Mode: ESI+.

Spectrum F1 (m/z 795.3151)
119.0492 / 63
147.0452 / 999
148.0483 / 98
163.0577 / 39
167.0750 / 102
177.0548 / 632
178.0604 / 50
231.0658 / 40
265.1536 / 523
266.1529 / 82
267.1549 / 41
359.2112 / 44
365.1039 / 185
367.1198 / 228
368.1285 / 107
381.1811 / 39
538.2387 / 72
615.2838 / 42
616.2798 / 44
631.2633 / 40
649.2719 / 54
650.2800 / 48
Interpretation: Best ion formula, uncertain: C44H47N2O12+. Estimated probability 0.70. RT 4.5 min.

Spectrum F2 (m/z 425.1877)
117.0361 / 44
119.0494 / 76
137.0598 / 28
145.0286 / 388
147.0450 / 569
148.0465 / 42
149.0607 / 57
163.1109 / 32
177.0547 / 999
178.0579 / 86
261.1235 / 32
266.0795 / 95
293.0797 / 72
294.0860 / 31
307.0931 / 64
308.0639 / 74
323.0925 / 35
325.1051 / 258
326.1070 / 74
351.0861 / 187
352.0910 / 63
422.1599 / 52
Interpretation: Unassigned. RT 4.3 min.

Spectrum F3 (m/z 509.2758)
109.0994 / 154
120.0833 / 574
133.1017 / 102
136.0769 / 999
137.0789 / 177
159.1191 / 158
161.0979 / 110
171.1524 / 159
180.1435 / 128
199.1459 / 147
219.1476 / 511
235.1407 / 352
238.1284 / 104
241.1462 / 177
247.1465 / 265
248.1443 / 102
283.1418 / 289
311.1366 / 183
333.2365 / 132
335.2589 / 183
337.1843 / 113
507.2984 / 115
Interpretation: Best ion formula, uncertain: C28H37N4O5+. Class: Carboxylic acids and derivatives. Estimated probability 0.63. RT 4.9 min.

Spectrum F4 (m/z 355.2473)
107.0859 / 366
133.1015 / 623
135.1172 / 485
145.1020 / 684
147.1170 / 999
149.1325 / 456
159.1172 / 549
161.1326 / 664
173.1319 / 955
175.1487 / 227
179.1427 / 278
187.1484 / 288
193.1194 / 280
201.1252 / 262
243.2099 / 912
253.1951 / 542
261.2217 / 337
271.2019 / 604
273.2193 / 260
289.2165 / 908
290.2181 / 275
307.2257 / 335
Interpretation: C20H35O5+; most likely C20H34O5 as [M+H]+. No structure assigned. Estimated probability 0.73. RT 4.1 min.

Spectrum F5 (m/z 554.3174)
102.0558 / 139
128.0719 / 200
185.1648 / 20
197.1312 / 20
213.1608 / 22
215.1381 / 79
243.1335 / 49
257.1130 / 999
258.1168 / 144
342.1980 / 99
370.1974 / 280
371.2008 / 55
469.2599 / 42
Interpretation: By mass alone: 128.0719 C6H10NO2+, 102.0558 C4H8NO2+. RT 6.3 min.

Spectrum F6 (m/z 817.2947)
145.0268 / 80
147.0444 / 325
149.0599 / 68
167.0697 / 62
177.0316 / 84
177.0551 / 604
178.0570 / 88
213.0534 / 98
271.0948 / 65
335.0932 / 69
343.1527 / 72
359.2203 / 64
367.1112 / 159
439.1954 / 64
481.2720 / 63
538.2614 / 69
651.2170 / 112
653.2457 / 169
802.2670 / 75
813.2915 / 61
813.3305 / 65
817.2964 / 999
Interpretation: Best ion formula, uncertain: C44H46N2NaO12+. This ion alone may not settle the call. Estimated probability 0.69. RT 4.4 min.

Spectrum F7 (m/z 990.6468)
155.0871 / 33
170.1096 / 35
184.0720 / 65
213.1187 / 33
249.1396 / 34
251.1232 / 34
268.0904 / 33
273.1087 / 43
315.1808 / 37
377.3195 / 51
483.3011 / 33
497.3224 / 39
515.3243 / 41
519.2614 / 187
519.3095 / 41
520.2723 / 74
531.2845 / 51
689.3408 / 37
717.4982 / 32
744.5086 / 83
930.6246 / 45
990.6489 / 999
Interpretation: Unknown. RT 7.1 min.

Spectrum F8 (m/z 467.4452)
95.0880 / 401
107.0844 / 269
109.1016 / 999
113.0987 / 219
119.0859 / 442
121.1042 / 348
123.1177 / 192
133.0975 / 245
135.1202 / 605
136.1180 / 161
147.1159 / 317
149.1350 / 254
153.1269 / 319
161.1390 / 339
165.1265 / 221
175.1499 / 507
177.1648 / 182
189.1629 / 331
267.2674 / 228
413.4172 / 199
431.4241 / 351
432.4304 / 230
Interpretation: Precursor loses 3 H2O to 413.4172. Best ion formula, uncertain: C30H59O3+. RT 9.4 min.

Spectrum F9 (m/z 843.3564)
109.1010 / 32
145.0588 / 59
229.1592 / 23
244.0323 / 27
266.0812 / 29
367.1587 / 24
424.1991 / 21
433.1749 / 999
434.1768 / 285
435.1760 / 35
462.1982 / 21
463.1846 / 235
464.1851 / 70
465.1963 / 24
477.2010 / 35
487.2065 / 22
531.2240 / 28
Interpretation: Best ion formula, uncertain: C46H52N4NaO10+. Estimated probability 0.78. RT 3.8 min.

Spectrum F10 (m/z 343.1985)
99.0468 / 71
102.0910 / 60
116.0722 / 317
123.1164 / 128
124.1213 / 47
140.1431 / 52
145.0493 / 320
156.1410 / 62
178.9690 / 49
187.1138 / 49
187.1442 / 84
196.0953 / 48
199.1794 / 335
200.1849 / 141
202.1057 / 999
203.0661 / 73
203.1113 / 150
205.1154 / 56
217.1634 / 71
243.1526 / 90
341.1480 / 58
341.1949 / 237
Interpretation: By mass alone: 140.1431 C9H18N+, 123.1164 C9H15+. RT 2.8 min.

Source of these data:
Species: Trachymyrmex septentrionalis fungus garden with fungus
Mass spectrometer: maXis
Sample metadata: strain: JKS1884; material: fungus garden; extract: dichloromethane-methanol 2:1; method: C18 reverse phase, ESI positive, maXis Q-TOF
Title: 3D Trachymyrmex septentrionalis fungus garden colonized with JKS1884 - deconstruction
